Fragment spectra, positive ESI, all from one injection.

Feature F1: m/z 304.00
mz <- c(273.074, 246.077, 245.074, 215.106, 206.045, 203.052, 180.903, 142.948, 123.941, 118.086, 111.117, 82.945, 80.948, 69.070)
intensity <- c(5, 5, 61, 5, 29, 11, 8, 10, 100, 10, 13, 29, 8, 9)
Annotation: Not annotated. tR 4.2 min.

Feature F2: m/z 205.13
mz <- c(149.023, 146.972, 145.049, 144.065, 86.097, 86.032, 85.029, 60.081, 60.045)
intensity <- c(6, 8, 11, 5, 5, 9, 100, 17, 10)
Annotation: Small ions: 86.097 C5H12N+. tR 4.2 min.

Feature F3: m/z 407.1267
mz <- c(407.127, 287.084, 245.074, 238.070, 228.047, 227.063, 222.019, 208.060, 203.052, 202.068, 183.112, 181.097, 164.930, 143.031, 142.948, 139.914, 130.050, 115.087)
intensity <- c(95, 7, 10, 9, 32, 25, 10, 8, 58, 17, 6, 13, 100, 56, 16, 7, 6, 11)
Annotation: Small ions: 130.050 C5H8NO3+, 115.087 C5H11N2O+. tR 4.2 min.

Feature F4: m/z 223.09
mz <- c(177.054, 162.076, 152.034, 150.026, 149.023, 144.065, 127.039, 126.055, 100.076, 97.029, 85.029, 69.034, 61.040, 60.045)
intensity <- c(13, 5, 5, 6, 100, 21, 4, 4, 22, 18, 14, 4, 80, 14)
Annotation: No confident match or formula. tR 4.3 min.

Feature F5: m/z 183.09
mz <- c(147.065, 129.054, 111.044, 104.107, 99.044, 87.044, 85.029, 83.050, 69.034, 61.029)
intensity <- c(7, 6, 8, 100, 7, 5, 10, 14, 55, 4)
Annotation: Small ions: 129.054 C6H9O3+, 111.044 C6H7O2+, 104.107 C5H14NO+. tR 4.3 min.

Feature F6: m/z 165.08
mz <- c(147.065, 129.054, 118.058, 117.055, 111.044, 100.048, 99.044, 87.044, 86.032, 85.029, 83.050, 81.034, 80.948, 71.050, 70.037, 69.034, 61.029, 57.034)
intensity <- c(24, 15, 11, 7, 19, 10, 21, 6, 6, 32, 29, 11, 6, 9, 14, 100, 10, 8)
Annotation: Small ions: 111.044 C6H7O2+, 99.044 C5H7O2+. tR 4.3 min.

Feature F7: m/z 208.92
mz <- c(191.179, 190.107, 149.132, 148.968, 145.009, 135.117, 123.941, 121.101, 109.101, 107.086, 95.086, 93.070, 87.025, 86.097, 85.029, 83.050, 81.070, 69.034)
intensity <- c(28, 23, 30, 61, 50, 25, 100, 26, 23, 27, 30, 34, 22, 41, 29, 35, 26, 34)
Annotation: Probably not a sample metabolite as such: salt cluster ion, N2O6Na2K+. tR 4.3 min.

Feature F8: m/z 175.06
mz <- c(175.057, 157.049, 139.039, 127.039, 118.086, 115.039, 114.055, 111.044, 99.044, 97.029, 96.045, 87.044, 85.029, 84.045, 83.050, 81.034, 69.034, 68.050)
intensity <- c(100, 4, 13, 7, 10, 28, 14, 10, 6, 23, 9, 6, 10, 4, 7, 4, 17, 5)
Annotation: Small ions: 157.049 C7H9O4+, 127.039 C6H7O3+, 115.039 C5H7O3+, 114.055 C5H8NO2+, 111.044 C6H7O2+, 99.044 C5H7O2+, 97.029 C5H5O2+, 96.045 C5H6NO+. tR 4.3 min.

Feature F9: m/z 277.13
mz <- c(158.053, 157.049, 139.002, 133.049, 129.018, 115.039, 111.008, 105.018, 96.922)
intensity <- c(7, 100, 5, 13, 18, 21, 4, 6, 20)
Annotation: Small ions: 129.018 C5H5O4+, 115.039 C5H7O3+, 105.018 C3H5O4+. tR 4.3 min.

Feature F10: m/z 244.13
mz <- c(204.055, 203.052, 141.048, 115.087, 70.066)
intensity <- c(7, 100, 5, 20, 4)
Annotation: Small ions: 115.087 C5H11N2O+. tR 4.3 min.

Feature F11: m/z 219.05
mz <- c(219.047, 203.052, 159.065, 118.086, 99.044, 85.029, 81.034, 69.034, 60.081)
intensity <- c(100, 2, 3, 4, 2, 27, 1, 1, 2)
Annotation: Small ions: 159.065 C7H11O4+, 99.044 C5H7O2+. tR 4.3 min.

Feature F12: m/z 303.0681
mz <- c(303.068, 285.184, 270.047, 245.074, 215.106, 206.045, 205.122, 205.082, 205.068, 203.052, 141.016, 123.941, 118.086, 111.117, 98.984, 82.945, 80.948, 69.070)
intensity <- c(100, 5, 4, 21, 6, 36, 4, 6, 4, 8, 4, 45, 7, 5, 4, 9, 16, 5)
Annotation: No annotation. tR 4.4 min.

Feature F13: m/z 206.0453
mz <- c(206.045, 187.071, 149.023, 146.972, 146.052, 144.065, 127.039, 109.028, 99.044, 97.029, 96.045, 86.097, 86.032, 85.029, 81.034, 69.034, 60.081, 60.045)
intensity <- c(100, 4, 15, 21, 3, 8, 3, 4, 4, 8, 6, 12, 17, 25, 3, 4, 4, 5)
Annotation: Small ions: 149.023 C8H5O3+, 144.065 C6H10NO3+, 127.039 C6H7O3+, 109.028 C6H5O2+, 97.029 C5H5O2+, 96.045 C5H6NO+, 85.029 C4H5O2+. tR 4.4 min.

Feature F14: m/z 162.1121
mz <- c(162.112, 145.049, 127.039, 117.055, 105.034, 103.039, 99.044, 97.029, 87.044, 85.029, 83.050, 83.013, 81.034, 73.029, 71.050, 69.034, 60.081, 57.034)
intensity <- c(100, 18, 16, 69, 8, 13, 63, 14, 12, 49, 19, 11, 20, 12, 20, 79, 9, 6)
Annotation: Small ions: 117.055 C5H9O3+, 103.039 C4H7O3+, 87.044 C4H7O2+. tR 4.4 min.

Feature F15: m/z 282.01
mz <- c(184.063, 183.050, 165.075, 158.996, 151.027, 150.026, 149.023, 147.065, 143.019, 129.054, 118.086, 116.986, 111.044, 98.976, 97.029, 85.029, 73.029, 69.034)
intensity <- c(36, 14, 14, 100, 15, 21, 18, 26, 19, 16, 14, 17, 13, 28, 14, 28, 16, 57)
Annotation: Unassigned. tR 4.4 min.

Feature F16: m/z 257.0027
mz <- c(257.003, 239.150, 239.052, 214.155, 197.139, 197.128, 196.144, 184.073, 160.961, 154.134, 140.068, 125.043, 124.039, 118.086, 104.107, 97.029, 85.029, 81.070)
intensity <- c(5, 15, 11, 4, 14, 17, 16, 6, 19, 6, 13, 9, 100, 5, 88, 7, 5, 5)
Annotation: Unassigned. tR 4.4 min.

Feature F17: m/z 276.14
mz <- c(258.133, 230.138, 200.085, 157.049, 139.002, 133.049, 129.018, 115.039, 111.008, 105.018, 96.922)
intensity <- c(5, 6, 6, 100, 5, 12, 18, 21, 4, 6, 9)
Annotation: No confident match or formula. tR 4.4 min.

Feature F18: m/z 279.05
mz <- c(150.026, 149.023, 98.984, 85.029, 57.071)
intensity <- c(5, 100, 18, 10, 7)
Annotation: Not annotated. tR 4.4 min.

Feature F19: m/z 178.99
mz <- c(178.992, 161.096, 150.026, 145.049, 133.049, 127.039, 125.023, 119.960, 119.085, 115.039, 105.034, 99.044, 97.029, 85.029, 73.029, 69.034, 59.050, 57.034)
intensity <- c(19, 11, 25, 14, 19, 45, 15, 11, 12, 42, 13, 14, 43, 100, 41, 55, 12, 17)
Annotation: No confident match or formula. tR 4.4 min.

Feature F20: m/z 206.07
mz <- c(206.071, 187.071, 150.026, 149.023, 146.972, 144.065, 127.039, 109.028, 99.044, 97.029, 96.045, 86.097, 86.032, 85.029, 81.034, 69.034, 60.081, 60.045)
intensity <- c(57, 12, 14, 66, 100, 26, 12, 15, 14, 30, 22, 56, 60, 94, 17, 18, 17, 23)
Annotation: Small ions: 144.065 C6H10NO3+, 99.044 C5H7O2+, 97.029 C5H5O2+, 96.045 C5H6NO+. tR 4.4 min.

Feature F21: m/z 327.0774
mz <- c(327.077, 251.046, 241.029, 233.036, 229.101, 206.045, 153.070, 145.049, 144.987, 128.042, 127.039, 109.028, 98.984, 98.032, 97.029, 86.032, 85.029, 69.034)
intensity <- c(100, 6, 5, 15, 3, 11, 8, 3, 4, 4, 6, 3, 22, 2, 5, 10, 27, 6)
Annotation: Small ions: 127.039 C6H7O3+, 109.028 C6H5O2+, 97.029 C5H5O2+. tR 4.4 min.

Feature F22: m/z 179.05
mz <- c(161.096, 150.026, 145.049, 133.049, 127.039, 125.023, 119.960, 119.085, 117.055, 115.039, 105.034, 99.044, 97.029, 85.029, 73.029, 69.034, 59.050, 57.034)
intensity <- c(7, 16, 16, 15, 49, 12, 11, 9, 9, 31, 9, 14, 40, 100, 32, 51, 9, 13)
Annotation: Small ions: 117.055 C5H9O3+, 115.039 C5H7O3+, 99.044 C5H7O2+. tR 4.4 min.

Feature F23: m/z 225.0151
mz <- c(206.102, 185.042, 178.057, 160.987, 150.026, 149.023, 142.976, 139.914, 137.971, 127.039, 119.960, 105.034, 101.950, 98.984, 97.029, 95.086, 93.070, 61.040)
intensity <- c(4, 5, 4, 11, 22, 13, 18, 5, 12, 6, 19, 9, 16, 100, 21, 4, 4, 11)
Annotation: Small ions: 127.039 C6H7O3+, 97.029 C5H5O2+. tR 4.5 min.

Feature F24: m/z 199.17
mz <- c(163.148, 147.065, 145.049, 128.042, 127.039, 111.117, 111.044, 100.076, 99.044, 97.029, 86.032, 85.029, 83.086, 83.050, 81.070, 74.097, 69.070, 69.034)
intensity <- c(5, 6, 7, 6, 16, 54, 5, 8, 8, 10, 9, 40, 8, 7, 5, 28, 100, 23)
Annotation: Small ions: 111.117 C8H15+, 99.044 C5H7O2+. tR 4.5 min.

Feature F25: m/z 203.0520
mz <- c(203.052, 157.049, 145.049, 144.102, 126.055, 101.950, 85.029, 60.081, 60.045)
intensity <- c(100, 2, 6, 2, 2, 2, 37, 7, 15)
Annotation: Small ions: 126.055 C6H8NO2+. tR 4.5 min.

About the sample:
Species: Aspergillus wentii
Acquired on: Q Exactive
Study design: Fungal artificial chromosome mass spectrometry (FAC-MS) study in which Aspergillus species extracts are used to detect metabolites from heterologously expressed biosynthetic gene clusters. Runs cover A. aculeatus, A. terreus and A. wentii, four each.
Project: FAC-MS A terreus
Repository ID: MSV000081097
